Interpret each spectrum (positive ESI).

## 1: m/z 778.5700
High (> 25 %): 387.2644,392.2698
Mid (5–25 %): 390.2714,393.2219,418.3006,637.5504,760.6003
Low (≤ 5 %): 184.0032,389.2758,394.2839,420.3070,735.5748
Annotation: Probably PE O-40:6, C45H80NO7P, as [M+H]+. A better scan would help confirm this. RT = 54.2 min.
Annotated peaks: 387.2644: C21H40O4P+

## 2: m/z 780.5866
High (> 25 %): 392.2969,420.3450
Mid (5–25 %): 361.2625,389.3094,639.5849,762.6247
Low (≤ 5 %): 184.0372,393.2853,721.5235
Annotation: Likely formula C45H82NO7P ([M+H]+, ion C45H83NO7P+). Class: Glycerophospholipids. A better scan would help confirm this. RT = 54.4 min.
Annotated peaks: 420.3450: C26H46NO3+

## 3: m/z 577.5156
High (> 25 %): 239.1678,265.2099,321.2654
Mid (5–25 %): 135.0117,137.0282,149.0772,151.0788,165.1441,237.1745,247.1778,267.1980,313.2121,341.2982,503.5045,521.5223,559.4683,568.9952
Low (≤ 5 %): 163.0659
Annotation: Ion formula C37H69O4+; adduct and structure open. A better scan would help confirm this. RT = 54.4 min

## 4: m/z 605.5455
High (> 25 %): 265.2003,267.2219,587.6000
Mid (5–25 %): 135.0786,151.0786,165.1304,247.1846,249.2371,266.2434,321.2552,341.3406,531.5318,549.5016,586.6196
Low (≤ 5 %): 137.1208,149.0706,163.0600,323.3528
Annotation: Tentative composition C39H73O4+. A better scan would help confirm this. RT = 54.5 min

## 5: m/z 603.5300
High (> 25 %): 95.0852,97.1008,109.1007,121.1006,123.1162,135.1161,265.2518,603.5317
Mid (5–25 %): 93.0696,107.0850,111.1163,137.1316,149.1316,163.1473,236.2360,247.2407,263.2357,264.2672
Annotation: Likely formula C39H72O5 ([M+H-H2O]+, ion C39H71O4+). RT = 54.6 min.
Annotated peaks: 603.5317: C39H71O4+ precursor; 265.2518: C18H33O+; 263.2357: C18H31O+; 247.2407: C18H31+; 163.1473: C12H19+; 149.1316: C11H17+; 137.1316: C10H17+; 135.1161: C10H15+; 123.1162: C9H15+; 121.1006: C9H13+; 111.1163: C8H15+; 109.1007: C8H13+; 107.0850: C8H11+; 97.1008: C7H13+; 95.0852: C7H11+; 93.0696: C7H9+

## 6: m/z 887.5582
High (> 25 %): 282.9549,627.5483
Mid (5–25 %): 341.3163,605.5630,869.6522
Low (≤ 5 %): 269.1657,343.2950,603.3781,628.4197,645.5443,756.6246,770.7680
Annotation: Tentatively the lipid PI 38:4 (C47H83O13P, [M+H]+). A better scan would help confirm this. RT = 54.7 min.
Annotated peaks: 627.5483: C45H71O+; 605.5630: C43H73O+

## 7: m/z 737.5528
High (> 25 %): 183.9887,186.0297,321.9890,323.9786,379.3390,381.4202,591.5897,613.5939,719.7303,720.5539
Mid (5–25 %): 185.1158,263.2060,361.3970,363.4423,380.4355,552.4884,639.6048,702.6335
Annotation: Tentative composition C42H78N2O6P+. A better scan would help confirm this. RT = 54.7 min

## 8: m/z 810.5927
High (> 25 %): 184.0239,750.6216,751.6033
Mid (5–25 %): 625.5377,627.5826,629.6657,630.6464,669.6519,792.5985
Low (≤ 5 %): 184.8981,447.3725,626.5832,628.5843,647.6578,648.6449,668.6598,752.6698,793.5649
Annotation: Tentative composition C46H85NO8P+. A better scan would help confirm this. RT = 54.9 min

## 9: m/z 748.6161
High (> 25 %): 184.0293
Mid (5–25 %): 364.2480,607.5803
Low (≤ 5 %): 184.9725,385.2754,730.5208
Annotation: Tentative composition C42H87NO7P+. A better scan would help confirm this. RT = 55.0 min

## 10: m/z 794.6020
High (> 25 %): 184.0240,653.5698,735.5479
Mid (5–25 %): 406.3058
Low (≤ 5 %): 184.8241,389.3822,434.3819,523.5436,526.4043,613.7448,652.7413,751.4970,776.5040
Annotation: Tentative composition C46H85NO7P+. A better scan would help confirm this. RT = 55.1 min

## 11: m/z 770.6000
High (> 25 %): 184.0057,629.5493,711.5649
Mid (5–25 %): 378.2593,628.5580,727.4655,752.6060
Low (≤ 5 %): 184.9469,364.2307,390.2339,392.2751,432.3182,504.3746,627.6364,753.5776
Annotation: Tentatively the lipid PC O-34:0 (C42H86NO7P, [M+Na]+). This ion alone may not settle the call. RT = 55.2 min.
Annotated peaks: 629.5493: C41H73O4+; 432.3182: C21H48NNaO4P+

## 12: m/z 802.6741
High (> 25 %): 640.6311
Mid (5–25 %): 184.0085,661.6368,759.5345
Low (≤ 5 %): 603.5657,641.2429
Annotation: Probably HexCer 40:0;O3, C46H91NO9, as [M+H]+. A better scan would help confirm this. RT = 55.4 min.
Annotated peaks: 184.0085: C3H6NO8+

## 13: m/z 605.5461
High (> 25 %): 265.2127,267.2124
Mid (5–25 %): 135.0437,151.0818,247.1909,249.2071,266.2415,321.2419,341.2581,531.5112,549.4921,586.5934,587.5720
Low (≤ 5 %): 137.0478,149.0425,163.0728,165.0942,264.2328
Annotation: Ion formula C39H73O4+; adduct and structure open. A better scan would help confirm this. RT = 55.5 min

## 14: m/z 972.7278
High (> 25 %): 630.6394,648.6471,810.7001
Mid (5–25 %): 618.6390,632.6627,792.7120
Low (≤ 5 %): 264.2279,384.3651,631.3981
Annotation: Tentative composition C54H102NO13+. A better scan would help confirm this. RT = 55.6 min

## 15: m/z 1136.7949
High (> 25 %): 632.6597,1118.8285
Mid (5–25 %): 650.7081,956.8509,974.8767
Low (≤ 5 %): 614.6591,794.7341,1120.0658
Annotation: Tentative composition C60H114NO18+. A better scan would help confirm this. Much of the strong signal is not assigned to this ion. RT = 55.7 min

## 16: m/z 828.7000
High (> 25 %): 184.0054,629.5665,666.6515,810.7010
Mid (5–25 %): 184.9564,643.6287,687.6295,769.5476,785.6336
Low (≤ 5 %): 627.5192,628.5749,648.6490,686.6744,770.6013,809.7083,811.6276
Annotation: Tentative composition C52H94NO6+. A better scan would help confirm this. Much of the strong signal is not assigned to this ion. RT = 55.8 min

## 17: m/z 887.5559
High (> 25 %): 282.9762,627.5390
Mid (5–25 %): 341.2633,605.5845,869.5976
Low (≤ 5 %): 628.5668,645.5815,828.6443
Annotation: Tentative composition C47H84O13P+. A better scan would help confirm this. RT = 55.8 min

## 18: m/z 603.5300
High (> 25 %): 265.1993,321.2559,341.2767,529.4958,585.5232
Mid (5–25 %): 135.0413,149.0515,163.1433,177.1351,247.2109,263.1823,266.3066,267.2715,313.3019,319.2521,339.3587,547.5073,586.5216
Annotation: Tentative composition C39H71O4+. RT = 56.0 min

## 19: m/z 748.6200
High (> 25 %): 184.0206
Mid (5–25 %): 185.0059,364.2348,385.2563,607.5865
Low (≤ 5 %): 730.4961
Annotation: Tentative composition C42H87NO7P+. A better scan would help confirm this. Much of the strong signal is not assigned to this ion. RT = 56.0 min

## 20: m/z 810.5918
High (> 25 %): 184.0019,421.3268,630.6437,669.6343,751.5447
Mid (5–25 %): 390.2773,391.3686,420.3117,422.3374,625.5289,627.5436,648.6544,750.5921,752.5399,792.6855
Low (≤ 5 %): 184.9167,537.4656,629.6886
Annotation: Tentative composition C46H85NO8P+. A better scan would help confirm this. RT = 56.1 min.
Annotated peaks: 751.5447: C43H78NO7P+•; 627.5436: C38H76O4P+; 422.3374: C22H49NO4P+; 390.2773: C27H36NO+

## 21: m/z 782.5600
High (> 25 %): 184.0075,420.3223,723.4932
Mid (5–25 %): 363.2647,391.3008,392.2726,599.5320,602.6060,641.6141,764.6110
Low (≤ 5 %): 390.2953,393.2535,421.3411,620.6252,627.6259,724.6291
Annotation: Tentative composition C42H82NNaO8P+. RT = 56.2 min

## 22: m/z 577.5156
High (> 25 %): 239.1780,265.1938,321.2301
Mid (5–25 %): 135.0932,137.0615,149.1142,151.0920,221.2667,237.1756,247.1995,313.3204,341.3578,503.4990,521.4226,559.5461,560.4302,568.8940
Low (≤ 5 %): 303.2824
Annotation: Likely formula C37H70O5 ([M+H-H2O]+, ion C37H69O4+). Class: Glycerolipids. A better scan would help confirm this. RT = 56.5 min.
Annotated peaks: 265.1938: C20H25+; 239.1780: C18H23+

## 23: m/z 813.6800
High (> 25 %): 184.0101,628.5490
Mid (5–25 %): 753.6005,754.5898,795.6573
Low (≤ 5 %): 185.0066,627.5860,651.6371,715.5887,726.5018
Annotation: Tentative composition C47H94N2O6P+. A better scan would help confirm this. RT = 56.6 min

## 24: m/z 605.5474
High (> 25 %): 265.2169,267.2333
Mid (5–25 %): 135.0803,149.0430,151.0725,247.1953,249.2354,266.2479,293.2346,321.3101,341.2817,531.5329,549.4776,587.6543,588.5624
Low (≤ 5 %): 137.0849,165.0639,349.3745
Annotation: Tentative composition C39H73O4+. A better scan would help confirm this. RT = 56.6 min

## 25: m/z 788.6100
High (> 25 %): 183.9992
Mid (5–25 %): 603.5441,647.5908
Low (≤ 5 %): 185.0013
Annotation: Tentative composition C44H87NO8P+. A better scan would help confirm this. RT = 56.6 min.
Annotated peaks: 603.5441: C36H76O4P+; 183.9992: C3H7NO6P+

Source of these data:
Species: Homo sapiens
Acquired on: LTQ Orbitrap Velos
Preparation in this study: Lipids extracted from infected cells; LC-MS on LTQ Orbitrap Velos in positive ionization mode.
Strain: 2B4
Method: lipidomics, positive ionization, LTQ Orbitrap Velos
Time: 12 h post-infection
Material: cells
Treatment: icSARS-CoV infection
Dose: MOI 5
Data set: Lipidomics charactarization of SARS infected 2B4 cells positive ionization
Keywords: proteomics
